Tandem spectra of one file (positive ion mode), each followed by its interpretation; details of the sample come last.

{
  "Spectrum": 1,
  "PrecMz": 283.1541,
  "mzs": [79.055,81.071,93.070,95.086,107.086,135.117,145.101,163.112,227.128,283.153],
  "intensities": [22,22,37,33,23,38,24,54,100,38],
  "label": ["C6H7+","C6H9+","C7H9+ (C8H14O5 lost)","C7H11+ (C8H12O5 lost)","C8H11+ (C7H12O5 lost)","C10H15+ (C5H8O5 lost)","C11H13+ (C4H10O5 lost)","C11H15O+ (C4H8O4 lost)","C12H19O4+ (C3H4O lost)","precursor"]
}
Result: Ion C15H23O5+, likely [M+H]+ of C15H22O5; structure open. Confidence 0.81. CE 27.5.

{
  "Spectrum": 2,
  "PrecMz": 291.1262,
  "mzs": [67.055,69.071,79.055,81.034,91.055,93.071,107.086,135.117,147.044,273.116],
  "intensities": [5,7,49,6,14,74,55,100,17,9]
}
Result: Formula candidates: C13H23O5S+ (94% of fragment height); C16H20ClN2O+ (91% of fragment height). If right, neutral C13H22O5S, [M+H]+. If C13H23O5S+: fragments: 273.116 C13H21O4S+, 147.044 C9H7O2+, 135.117 C10H15+, 107.086 C8H11+, 93.071 C7H9+, 91.055 C7H7+, 81.034 C5H5O+, 79.055 C6H7+, 69.071 C5H9+, 67.055 C5H7+. CE 27.5.

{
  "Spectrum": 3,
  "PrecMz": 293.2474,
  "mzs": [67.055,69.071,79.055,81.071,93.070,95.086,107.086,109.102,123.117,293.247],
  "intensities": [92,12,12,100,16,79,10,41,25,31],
  "label": ["C5H7+","C5H9+","C6H7+","C6H9+","C7H9+","C7H11+ (C12H22O2 lost)","C8H11+ (C11H22O2 lost)","C8H13+ (C11H20O2 lost)","C9H15+ (C10H18O2 lost)","precursor"]
}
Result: A weak lead: FA 18:3 methyl ester, C19H32O2, [M+H]+. Confidence 0.59. CE 27.5.

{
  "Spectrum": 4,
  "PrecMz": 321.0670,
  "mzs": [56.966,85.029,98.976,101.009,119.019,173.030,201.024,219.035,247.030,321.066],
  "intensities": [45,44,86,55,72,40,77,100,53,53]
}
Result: Fragments with one fitting formula: 85.029 C4H5O2+. CE 27.5.

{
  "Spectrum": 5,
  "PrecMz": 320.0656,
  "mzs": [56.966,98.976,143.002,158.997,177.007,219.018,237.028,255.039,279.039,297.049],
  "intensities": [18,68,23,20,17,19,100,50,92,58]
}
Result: Likely calcium adduct ion: CaC10H18NO8+. Confidence 0.56. CE 27.5.

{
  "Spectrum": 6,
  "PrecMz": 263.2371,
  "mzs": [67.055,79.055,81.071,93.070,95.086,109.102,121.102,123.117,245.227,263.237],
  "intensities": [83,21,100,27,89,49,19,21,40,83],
  "label": ["C5H7+ (C13H24O lost)","C6H7+ (C12H24O lost)","C6H9+ (C12H22O lost)","C7H9+ (C11H22O lost)","C7H11+ (C11H20O lost)","C8H13+ (C10H18O lost)","C9H13+ (C9H18O lost)","C9H15+ (C9H16O lost)","C18H29+ (H2O lost)","precursor"]
}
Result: The ion is C18H31O+. Class: Fatty Acyls. Confidence 1.00. CE 27.5.

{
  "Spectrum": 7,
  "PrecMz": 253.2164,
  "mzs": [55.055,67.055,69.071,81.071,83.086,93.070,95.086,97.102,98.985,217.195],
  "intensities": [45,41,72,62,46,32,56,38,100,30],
  "label": ["C4H7+ (C12H22O2 lost)","C5H7+ (C11H22O2 lost)","C5H9+ (C11H20O2 lost)","C6H9+ (C10H20O2 lost)","C6H11+ (C10H18O2 lost)","C7H9+ (C9H20O2 lost)","C7H11+ (C9H18O2 lost)","C7H13+ (C9H16O2 lost)","","C16H25+ (2 H2O lost)"]
}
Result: The ion is C16H29O2+. Confidence 1.00. CE 27.5.

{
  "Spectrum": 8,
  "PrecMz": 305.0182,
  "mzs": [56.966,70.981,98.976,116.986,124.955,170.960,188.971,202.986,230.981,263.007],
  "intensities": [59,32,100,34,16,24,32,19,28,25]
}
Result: Likely calcium adduct ion: CaC9H13O9+. Confidence 0.79. CE 27.5.

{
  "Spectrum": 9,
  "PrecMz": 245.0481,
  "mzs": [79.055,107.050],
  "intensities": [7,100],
  "label": ["C6H7+ (C4H6O5S lost)","C7H7O+ (C3H6O4S lost)"]
}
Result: Ion C10H13O5S+, likely [M+H]+ of C10H12O5S; structure open. Confidence 0.76. CE 27.5.

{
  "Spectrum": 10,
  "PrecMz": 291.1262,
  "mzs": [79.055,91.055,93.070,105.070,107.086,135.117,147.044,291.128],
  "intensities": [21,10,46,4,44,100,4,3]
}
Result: Formula candidates: C13H23O5S+ (89% of fragment height); C16H20ClN2O+ (89% of fragment height). If right, neutral C13H22O5S, [M+H]+. If C13H23O5S+: fragment formulas: 135.117 C10H15+, 107.086 C8H11+, 93.070 C7H9+, 91.055 C7H7+, 79.055 C6H7+. CE 27.5.

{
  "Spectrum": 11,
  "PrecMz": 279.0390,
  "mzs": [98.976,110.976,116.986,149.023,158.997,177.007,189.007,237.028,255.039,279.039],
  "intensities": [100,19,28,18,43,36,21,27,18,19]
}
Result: Likely calcium adduct ion: CaC8H15O8+. Confidence 0.93. CE 27.5.

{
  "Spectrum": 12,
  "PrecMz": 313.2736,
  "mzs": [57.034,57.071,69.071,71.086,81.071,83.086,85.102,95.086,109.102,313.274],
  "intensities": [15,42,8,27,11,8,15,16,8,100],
  "label": ["C3H5O+","C4H9+","C5H9+","C5H11+","C6H9+","C6H11+","C6H13+","C7H11+","C8H13+","precursor"]
}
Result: Likely the lipid MG 16:0 (C19H38O4, [M+H-H2O]+). Confidence 0.84. CE 27.5.

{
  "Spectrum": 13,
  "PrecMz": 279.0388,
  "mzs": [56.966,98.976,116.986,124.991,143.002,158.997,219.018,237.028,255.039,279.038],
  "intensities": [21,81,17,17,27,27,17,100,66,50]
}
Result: Likely calcium adduct ion: CaC8H15O8+. Confidence 0.84. CE 27.5.

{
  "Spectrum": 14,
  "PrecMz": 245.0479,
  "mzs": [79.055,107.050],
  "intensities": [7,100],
  "label": ["C6H7+ (C4H6O5S lost)","C7H7O+ (C3H6O4S lost)"]
}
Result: Ion C10H13O5S+, likely [M+H]+ of C10H12O5S; structure open. Confidence 0.76. CE 27.5.

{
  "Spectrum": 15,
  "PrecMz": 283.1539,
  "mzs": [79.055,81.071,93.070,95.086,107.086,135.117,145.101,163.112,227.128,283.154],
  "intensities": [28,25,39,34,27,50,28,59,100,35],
  "label": ["C6H7+","C6H9+","C7H9+ (C8H14O5 lost)","C7H11+ (C8H12O5 lost)","C8H11+ (C7H12O5 lost)","C10H15+ (C5H8O5 lost)","C11H13+ (C4H10O5 lost)","C11H15O+ (C4H8O4 lost)","C12H19O4+ (C3H4O lost)","precursor"]
}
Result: Ion C15H23O5+, likely [M+H]+ of C15H22O5; structure open. Confidence 0.81. CE 27.5.

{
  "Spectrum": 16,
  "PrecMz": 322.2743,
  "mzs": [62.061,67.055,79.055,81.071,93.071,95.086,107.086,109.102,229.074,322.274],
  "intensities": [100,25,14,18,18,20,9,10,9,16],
  "label": ["C2H8NO+","C5H7+","C6H7+","C6H9+","C7H9+","C7H11+","C8H11+","C8H13+","","precursor"]
}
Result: A weak lead: NAE 18:3, C20H35NO2, [M+H]+. Confidence 0.95. CE 27.5.

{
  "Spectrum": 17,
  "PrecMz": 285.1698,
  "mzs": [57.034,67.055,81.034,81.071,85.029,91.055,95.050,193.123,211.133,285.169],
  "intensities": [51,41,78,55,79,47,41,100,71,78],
  "label": ["C3H5O+","C5H7+","C5H5O+","C6H9+","C4H5O2+","C7H7+ (C8H18O5 lost)","C6H7O+ (C9H18O4 lost)","C12H17O2+ (C3H8O3 lost)","C12H19O3+ (C3H6O2 lost)","precursor"]
}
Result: Ion C15H25O5+, likely [M+H]+ of C15H24O5; structure open. Class: Fatty Acyls. Confidence 0.73. CE 27.5.
Ranked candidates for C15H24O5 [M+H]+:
- O=C(CCCCCCCc1ccco1)OCC(O)CO (in silico), p=0.11
- CCC=CCC1C(=O)CCC1CC(=O)OCC(O)CO, p=0.10
- something else, p=0.79

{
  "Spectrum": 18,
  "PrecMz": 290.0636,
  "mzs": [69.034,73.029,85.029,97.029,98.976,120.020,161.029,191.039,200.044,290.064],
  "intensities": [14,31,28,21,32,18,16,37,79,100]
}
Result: Fragments with one fitting formula: 97.029 C5H5O2+, 85.029 C4H5O2+, 73.029 C3H5O2+, 69.034 C4H5O+. CE 27.5.

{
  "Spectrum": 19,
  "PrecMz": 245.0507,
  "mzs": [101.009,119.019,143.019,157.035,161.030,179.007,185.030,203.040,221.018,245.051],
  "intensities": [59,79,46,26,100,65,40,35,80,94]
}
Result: Precursor loses C2H2O to 203.040, C2H4O2 to 185.030. CE 27.5.

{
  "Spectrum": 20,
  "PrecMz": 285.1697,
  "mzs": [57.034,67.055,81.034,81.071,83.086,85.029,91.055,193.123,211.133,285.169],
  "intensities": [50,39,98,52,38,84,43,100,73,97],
  "label": ["C3H5O+","C5H7+","C5H5O+","C6H9+","C6H11+","C4H5O2+","C7H7+ (C8H18O5 lost)","C12H17O2+ (C3H8O3 lost)","C12H19O3+ (C3H6O2 lost)","precursor"]
}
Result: Ion C15H25O5+, likely [M+H]+ of C15H24O5; structure open. Confidence 0.73. CE 27.5.
Ranked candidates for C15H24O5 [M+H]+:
- O=C(CCCCCCCc1ccco1)OCC(O)CO (in silico), p=0.11
- CCC=CCC1C(=O)CCC1CC(=O)OCC(O)CO, p=0.10
- something else, p=0.79

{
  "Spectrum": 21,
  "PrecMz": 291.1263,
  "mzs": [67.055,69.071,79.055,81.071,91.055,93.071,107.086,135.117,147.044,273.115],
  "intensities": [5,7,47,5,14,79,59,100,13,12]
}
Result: Formula candidates: C13H23O5S+ (95% of fragment height). If right, neutral C13H22O5S, [M+H]+. If C13H23O5S+: fragment formulas: 273.115 C13H21O4S+, 147.044 C9H7O2+, 135.117 C10H15+, 107.086 C8H11+, 93.071 C7H9+, 91.055 C7H7+, 81.071 C6H9+, 79.055 C6H7+, 69.071 C5H9+, 67.055 C5H7+. Precursor loses H2O to 273.115. CE 27.5.

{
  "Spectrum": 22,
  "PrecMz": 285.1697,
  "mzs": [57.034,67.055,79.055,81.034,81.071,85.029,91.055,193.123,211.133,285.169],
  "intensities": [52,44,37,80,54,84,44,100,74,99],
  "label": ["C3H5O+","C5H7+","C6H7+","C5H5O+","C6H9+","C4H5O2+","C7H7+ (C8H18O5 lost)","C12H17O2+ (C3H8O3 lost)","C12H19O3+ (C3H6O2 lost)","precursor"]
}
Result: Ion C15H25O5+, likely [M+H]+ of C15H24O5; structure open. Confidence 0.73. CE 27.5.
Ranked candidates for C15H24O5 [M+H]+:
- O=C(CCCCCCCc1ccco1)OCC(O)CO (in silico), p=0.11
- CCC=CCC1C(=O)CCC1CC(=O)OCC(O)CO, p=0.10
- something else, p=0.79

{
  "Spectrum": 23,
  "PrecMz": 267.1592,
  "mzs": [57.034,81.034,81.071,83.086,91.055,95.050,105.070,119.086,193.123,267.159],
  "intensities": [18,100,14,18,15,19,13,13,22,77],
  "label": ["C3H5O+","C5H5O+ (C10H18O3 lost)","C6H9+ (C9H14O4 lost)","C6H11+ (C9H12O4 lost)","C7H7+ (C8H16O4 lost)","C6H7O+ (C9H16O3 lost)","C8H9+ (C7H14O4 lost)","C9H11+ (C6H12O4 lost)","C12H17O2+ (C3H6O2 lost)","precursor"]
}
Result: Ion C15H23O4+, likely [M+H]+ of C15H22O4; structure open. Confidence 0.75. CE 27.5.
Ranked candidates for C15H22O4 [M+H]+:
- O=C(CCCCCCCc1ccco1)OCC1CO1 (in silico), p=0.14
- something else, p=0.86

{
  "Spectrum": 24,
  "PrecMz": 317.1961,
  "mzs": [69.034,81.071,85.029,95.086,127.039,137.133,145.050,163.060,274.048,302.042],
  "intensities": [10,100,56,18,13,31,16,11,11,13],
  "label": ["C4H5O+","C6H9+","C4H5O2+","C7H11+","C6H7O3+ (C10H22O3 lost)","C10H17+ (C6H12O6 lost)","C6H9O4+ (C10H20O2 lost)","C6H11O5+ (C10H18O lost)","",""]
}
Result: Ion C16H29O6+, likely [M+H]+ of C16H28O6; structure open. Confidence 0.90. CE 27.5.

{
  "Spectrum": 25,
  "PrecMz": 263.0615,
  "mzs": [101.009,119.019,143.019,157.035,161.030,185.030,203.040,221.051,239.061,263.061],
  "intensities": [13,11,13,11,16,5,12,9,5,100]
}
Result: Precursor loses C2H2O to 221.051, C2H4O2 to 203.040, C6H10O5 to 101.009. CE 27.5.

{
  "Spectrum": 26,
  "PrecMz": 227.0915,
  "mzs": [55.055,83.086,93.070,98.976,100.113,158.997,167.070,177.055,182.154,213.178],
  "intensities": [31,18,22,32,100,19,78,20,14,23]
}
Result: Ion formula probably C11H15O5+. Some main peaks are unassigned, so the spectrum may be mixed. CE 27.5.

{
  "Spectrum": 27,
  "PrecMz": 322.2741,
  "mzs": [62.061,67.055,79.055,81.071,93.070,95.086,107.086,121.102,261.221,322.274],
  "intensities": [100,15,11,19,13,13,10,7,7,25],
  "label": ["C2H8NO+","C5H7+","C6H7+","C6H9+","C7H9+","C7H11+","C8H11+","C9H13+","C18H29O+ (C2H7NO lost)","precursor"]
}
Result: A weak lead: NAE 18:3, C20H35NO2, [M+H]+. Confidence 0.97. CE 27.5.

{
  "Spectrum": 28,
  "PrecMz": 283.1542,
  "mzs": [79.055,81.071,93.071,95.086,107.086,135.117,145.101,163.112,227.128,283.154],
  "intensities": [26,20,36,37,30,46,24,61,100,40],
  "label": ["C6H7+","C6H9+","C7H9+ (C8H14O5 lost)","C7H11+ (C8H12O5 lost)","C8H11+ (C7H12O5 lost)","C10H15+ (C5H8O5 lost)","C11H13+ (C4H10O5 lost)","C11H15O+ (C4H8O4 lost)","C12H19O4+ (C3H4O lost)","precursor"]
}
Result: Ion C15H23O5+, likely [M+H]+ of C15H22O5; structure open. Confidence 0.81. CE 27.5.

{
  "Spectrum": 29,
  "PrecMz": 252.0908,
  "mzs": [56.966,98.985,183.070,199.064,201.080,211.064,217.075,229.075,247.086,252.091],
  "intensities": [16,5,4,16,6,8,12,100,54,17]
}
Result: Likely metal adduct ion. Confidence 0.76. CE 27.5.

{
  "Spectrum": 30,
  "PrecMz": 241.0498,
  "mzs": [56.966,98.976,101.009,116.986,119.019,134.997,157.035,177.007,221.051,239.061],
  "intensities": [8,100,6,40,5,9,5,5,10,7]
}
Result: Likely calcium adduct ion: CaC8H13N2O4+. Confidence 0.58. CE 27.5.

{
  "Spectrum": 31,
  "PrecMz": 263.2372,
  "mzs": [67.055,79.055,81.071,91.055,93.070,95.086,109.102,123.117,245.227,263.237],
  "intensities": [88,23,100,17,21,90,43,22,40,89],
  "label": ["C5H7+ (C13H24O lost)","C6H7+ (C12H24O lost)","C6H9+ (C12H22O lost)","C7H7+ (C11H24O lost)","C7H9+ (C11H22O lost)","C7H11+ (C11H20O lost)","C8H13+ (C10H18O lost)","C9H15+ (C9H16O lost)","C18H29+ (H2O lost)","precursor"]
}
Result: The ion is C18H31O+. Class: Fatty Acyls. Confidence 1.00. CE 27.5.

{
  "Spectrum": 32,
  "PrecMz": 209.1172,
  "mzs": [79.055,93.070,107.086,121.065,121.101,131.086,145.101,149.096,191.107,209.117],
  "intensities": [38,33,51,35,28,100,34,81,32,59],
  "label": ["C6H7+ (C6H10O3 lost)","C7H9+ (C5H8O3 lost)","C8H11+ (C4H6O3 lost)","C8H9O+ (C4H8O2 lost)","C9H13+ (C3H4O3 lost)","C10H11+ (C2H6O3 lost)","C11H13+ (CH2O2 + H2O lost)","C10H13O+ (C2H4O2 lost)","C12H15O2+ (H2O lost)","precursor"]
}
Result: [M+H-H2O]+ of C12H18O4; a weak lead is 12-hydroxyjasmonic acid, O=C(O)CC1CCC(=O)C1CC=CCCO or something close to it. Confidence 0.65. CE 27.5.
Ranked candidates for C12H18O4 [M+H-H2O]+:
- 12-hydroxyjasmonic acid, O=C(O)CC1CCC(=O)C1CC=CCCO, p=0.23
- 4'-hydroxyjasmonic acid, CC(O)C=CCC1C(=O)CCC1CC(=O)O, p=0.06
- something else, p=0.71

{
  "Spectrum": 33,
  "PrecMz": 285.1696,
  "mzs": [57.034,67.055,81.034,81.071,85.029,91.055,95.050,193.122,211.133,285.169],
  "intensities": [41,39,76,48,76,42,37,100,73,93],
  "label": ["C3H5O+","C5H7+","C5H5O+","C6H9+","C4H5O2+","C7H7+ (C8H18O5 lost)","C6H7O+ (C9H18O4 lost)","C12H17O2+ (C3H8O3 lost)","C12H19O3+ (C3H6O2 lost)","precursor"]
}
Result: Ion C15H25O5+, likely [M+H]+ of C15H24O5; structure open. Class: Fatty Acyls. Confidence 0.73. CE 27.5.
Ranked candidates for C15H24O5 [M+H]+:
- O=C(CCCCCCCc1ccco1)OCC(O)CO (in silico), p=0.11
- CCC=CCC1C(=O)CCC1CC(=O)OCC(O)CO, p=0.10
- something else, p=0.79

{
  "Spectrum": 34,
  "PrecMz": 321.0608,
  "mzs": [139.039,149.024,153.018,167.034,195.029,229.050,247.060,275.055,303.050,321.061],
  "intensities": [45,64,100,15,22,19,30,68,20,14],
  "label": ["C7H7O3+ (C8H6O5 lost)","C8H5O3+ (C7H8O5 lost)","C7H5O4+ (C8H8O4 lost)","C8H7O4+ (C7H6O4 lost)","C9H7O5+ (C6H6O3 lost)","C13H9O4+ (C2H4O4 lost)","C13H11O5+ (C2H2O3 lost)","C14H11O6+ (CH2O2 lost)","C15H11O7+ (H2O lost)","precursor"]
}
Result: [M+H]+ of C15H12O8; best candidate, uncertain: Dihydromyricetin, O=C1c2c(O)cc(O)cc2OC(c2cc(O)c(O)c(O)c2)C1O. Class: Flavonoids. Confidence 0.64. CE 27.5.
Ranked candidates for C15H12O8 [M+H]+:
- Dihydromyricetin, O=C1c2c(O)cc(O)cc2OC(c2cc(O)c(O)c(O)c2)C1O, p=0.64
- O=C1C(O)c2c(O)cc(O)cc2OC1c1ccc(O)c(O)c1O, p=0.15
- O=C1c2c(O)cc(O)cc2OC(c2cc(O)c(O)cc2O)C1O, p=0.05
- O=C1c2c(O)cc(O)cc2OC(c2c(O)cc(O)cc2O)C1O, p=0.05
- something else, p=0.11

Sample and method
Species named by the depositors: Salix chienii
MS platform: Q Exactive
Study: Reference metabolome of Salix chienii, several tissues, redundant spectra removed
